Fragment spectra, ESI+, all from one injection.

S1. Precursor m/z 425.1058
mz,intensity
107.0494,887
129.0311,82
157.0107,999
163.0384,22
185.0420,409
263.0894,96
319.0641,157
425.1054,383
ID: Formula candidates: C17H22NaO11+ (94% of fragment height). The first would be C17H22O11 as [M+Na]+. Under C17H22NaO11+: fragment formulas: 319.0641 C10H16NaO10+, 263.0894 C12H16NaO5+, 185.0420 C6H10NaO5+, 157.0107 C4H6NaO5+, 129.0311 C7H6NaO+, 107.0494 C7H7O+. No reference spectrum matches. Retention time: 3.0 min.

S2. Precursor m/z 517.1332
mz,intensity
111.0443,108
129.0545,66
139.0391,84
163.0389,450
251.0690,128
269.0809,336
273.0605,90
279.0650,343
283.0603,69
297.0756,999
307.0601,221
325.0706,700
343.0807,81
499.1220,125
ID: [M+H]+ of C25H24O12; a weak lead is Isochlorogenic acid A, O=C(C=Cc1ccc(O)c(O)c1)OC1CC(O)(C(=O)O)CC(OC(=O)C=Cc2ccc(O)c(O)c2)C1O or something close to it. Retention time: 3.3 min.
Fragment ions: m/z 499.1220 C25H23O11+ loss of H2O | m/z 343.0807 C18H15O7+ loss of C7H10O5 | m/z 325.0706 C18H13O6+ loss of C7H12O6 | m/z 307.0601 C18H11O5+ | m/z 297.0756 C17H13O5+ | m/z 283.0603 C16H11O5+ | m/z 279.0650 C17H11O4+ | m/z 273.0605 C11H13O8+ | m/z 269.0809 C16H13O4+ | m/z 163.0389 C9H7O3+ | m/z 139.0391 C7H7O3+ | m/z 129.0545 C6H9O3+ | m/z 111.0443 C6H7O2+

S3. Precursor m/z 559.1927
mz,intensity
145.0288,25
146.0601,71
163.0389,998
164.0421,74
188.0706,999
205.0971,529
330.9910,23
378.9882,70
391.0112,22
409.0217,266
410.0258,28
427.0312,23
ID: Formula candidates: C27H31N2O11+ (70% of fragment height). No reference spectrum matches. Retention time: 3.3 min.

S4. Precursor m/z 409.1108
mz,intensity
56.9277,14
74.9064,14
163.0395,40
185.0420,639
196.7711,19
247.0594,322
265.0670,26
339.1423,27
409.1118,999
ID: [M+Na]+ of C17H22O10; a weak lead is Sinapoylhexoside, COc1cc(C=CC(=O)OC2OC(CO)C(O)C(O)C2O)cc(OC)c1O or something close to it. Retention time: 3.5 min.
Fragment ions: m/z 409.1118 C17H22NaO10+ (precursor) | m/z 247.0594 C13H11O5+ loss of C4H11NaO5 | m/z 185.0420 C6H10NaO5+ | m/z 163.0395 C9H7O3+
Candidates for C17H22O10 [M+Na]+, with the chance of each: 12% Sinapoylhexoside, COc1cc(C=CC(=O)OC2OC(CO)C(O)C(O)C2O)cc(OC)c1O | 7% Sinapic acid O-glucoside, COc1cc(C=CC(=O)O)cc(OC)c1OC1OC(CO)C(O)C(O)C1O | 81% other

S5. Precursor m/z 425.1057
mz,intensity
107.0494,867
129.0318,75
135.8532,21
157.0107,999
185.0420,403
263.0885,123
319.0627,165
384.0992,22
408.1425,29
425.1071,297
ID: Formula candidates: C17H22NaO11+ (80% of fragment height); C23H21O6S+ (74% of fragment height). The first would be C17H22O11 as [M+Na]+. Under C17H22NaO11+: main product ions: 319.0627 C10H16NaO10+, 263.0885 C12H16NaO5+, 185.0420 C6H10NaO5+, 157.0107 C4H6NaO5+, 129.0318 C7H6NaO+, 107.0494 C7H7O+. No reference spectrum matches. Retention time: 3.1 min.

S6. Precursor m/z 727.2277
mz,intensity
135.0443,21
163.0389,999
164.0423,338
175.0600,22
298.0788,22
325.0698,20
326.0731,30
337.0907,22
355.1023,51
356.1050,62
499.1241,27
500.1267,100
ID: Ion C32H40NO18+, likely [M+NH4]+ of C32H36O18; structure open. What was isolated is the M+1 isotope of that ion. Retention time: 3.2 min.

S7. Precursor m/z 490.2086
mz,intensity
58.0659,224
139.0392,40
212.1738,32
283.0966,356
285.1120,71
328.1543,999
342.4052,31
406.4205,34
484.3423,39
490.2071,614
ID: Ion formula probably C25H32NO9+. Retention time: 3.2 min.
Fragment ions: m/z 490.2071 C25H32NO9+ (precursor) | m/z 328.1543 C19H22NO4+ loss of C6H10O5 | m/z 285.1120 C17H17O4+ | m/z 283.0966 C17H15O4+ | m/z 58.0659 C3H8N+

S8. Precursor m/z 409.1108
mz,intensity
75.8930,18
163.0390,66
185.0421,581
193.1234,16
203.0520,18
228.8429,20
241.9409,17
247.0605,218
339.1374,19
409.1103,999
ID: [M+Na]+ of C17H22O10; a weak lead is Sinapoylhexoside, COc1cc(C=CC(=O)OC2OC(CO)C(O)C(O)C2O)cc(OC)c1O or something close to it. Retention time: 3.5 min.
Fragment ions: m/z 409.1103 C17H22NaO10+ (precursor) | m/z 247.0605 C13H11O5+ loss of C4H11NaO5 | m/z 185.0421 C6H10NaO5+ | m/z 163.0390 C9H7O3+
Candidates for C17H22O10 [M+Na]+, with the chance of each: 12% Sinapoylhexoside, COc1cc(C=CC(=O)OC2OC(CO)C(O)C(O)C2O)cc(OC)c1O | 7% Sinapic acid O-glucoside, COc1cc(C=CC(=O)O)cc(OC)c1OC1OC(CO)C(O)C(O)C1O | 81% other

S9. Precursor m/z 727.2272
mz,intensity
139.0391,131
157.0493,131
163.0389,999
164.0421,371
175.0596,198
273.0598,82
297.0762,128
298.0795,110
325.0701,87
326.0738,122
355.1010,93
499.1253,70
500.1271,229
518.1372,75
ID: The ion is C32H40NO18+. What was isolated is the M+1 isotope of that ion. Retention time: 3.2 min.

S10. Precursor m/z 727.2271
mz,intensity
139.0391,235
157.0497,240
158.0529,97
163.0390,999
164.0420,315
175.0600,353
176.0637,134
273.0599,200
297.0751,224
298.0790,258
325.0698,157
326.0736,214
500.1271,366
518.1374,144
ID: The ion is C32H40NO18+. What was isolated is the M+1 isotope of that ion. Retention time: 3.2 min.

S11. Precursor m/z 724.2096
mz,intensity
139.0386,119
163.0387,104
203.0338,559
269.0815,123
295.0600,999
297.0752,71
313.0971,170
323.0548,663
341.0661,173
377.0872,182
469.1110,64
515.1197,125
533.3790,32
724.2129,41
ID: Ion C32H38NO18+, likely [M+NH4]+ of C32H34O18; structure open. Retention time: 3.5 min.
Fragment ions: m/z 724.2129 C32H38NO18+ (precursor) | m/z 515.1197 C25H23O12+ | m/z 469.1110 C24H21O10+ | m/z 377.0872 C18H17O9+ | m/z 341.0661 C18H13O7+ | m/z 323.0548 C18H11O6+ | m/z 297.0752 C17H13O5+ | m/z 295.0600 C17H11O5+ | m/z 269.0815 C16H13O4+ | m/z 203.0338 C11H7O4+ | m/z 163.0387 C9H7O3+ | m/z 139.0386 C7H7O3+
Candidates for C32H34O18 [M+NH4]+, with the chance of each: 21% O=C(OC1CC(O)(C(=O)O)CC(O)C1O)C1=Cc2cc(O)c(O)cc2C(c2ccc(O)c(O)c2)C1C(=O)OC1CC(O)(C(=O)O)CC(O)C1O | 6% O=C(C=Cc1cc(O)c2c(c1)C(C(=O)OC1CC(O)(C(=O)O)CC(O)C1O)C(c1ccc(O)c(O)c1)O2)OC1CC(O)(C(=O)O)CC(O)C1O | 4% O=C(C=Cc1ccc(O)c2c1C(C(=O)OC1CC(O)(C(=O)O)CC(O)C1O)C(c1ccc(O)c(O)c1)O2)OC1CC(O)(C(=O)O)CC(O)C1O | 4% O=C(C=Cc1cc(O)c2c(c1)C(c1ccc(O)c(O)c1)C(C(=O)OC1CC(O)(C(=O)O)CC(O)C1O)O2)OC1CC(O)(C(=O)O)CC(O)C1O | 65% other

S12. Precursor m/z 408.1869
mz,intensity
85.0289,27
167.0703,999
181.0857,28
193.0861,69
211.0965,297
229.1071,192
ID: [M+NH4]+ of C17H26O10; a weak lead is COc1cc(CC(O)CO)cc(OC)c1OC1OC(CO)C(O)C(O)C1O or something close to it. Retention time: 3.2 min.
Fragment ions: m/z 229.1071 C11H17O5+ loss of C6H13NO5 | m/z 211.0965 C11H15O4+ loss of C6H15NO6 | m/z 193.0861 C11H13O3+ | m/z 167.0703 C9H11O3+
Candidates for C17H26O10 [M+NH4]+, with the chance of each: 33% COc1cc(CC(O)CO)cc(OC)c1OC1OC(CO)C(O)C(O)C1O | 10% Todatriol glucoside, COc1cc(CC(O)COC2OC(CO)C(O)C(O)C2O)cc(O)c1OC | 6% COc1cc(CC(O)COC2OC(CO)C(O)C(O)C2O)cc(OC)c1O | 51% other

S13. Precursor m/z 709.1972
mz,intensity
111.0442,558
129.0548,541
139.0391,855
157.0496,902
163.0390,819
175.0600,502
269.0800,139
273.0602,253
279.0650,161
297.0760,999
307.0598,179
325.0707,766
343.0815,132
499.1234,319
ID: [M+H]+ of C32H36O18; a weak lead is O=C(OC1CC(O)(C(=O)O)CC(O)C1O)C1C(C(=O)OC2CC(O)(C(=O)O)CC(O)C2O)C(c2ccc(O)c(O)c2)C1c1ccc(O)c(O)c1 or something close to it. Retention time: 3.3 min.
Fragment ions: m/z 499.1234 C25H23O11+ | m/z 343.0815 C18H15O7+ | m/z 325.0707 C18H13O6+ | m/z 307.0598 C18H11O5+ | m/z 297.0760 C17H13O5+ | m/z 279.0650 C17H11O4+ | m/z 273.0602 C11H13O8+ | m/z 269.0800 C16H13O4+ | m/z 175.0600 C7H11O5+ | m/z 163.0390 C9H7O3+ | m/z 157.0496 C7H9O4+ | m/z 139.0391 C7H7O3+ | m/z 129.0548 C6H9O3+ | m/z 111.0442 C6H7O2+
Candidates for C32H36O18 [M+H]+, with the chance of each: 29% O=C(OC1CC(O)(C(=O)O)CC(O)C1O)C1C(C(=O)OC2CC(O)(C(=O)O)CC(O)C2O)C(c2ccc(O)c(O)c2)C1c1ccc(O)c(O)c1 | 71% other

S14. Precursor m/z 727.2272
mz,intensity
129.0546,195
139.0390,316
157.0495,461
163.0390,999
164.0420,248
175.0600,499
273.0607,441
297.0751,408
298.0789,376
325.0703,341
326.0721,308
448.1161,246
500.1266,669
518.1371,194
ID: The ion is C32H40NO18+. What was isolated is the M+1 isotope of that ion. Retention time: 3.4 min.

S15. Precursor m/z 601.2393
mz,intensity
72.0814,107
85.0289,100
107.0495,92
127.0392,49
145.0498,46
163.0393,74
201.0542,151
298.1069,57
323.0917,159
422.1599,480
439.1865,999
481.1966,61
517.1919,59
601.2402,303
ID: Mass differences fit C6H10O5 to 439.1865. Small ions: 107.0495 C7H7O+, 85.0289 C4H5O2+, 72.0814 C4H10N+. No formula scored well. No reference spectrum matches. Retention time: 3.1 min.

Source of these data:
Organism: Nandina domestica
Instrument: Orbitrap Fusion
Sample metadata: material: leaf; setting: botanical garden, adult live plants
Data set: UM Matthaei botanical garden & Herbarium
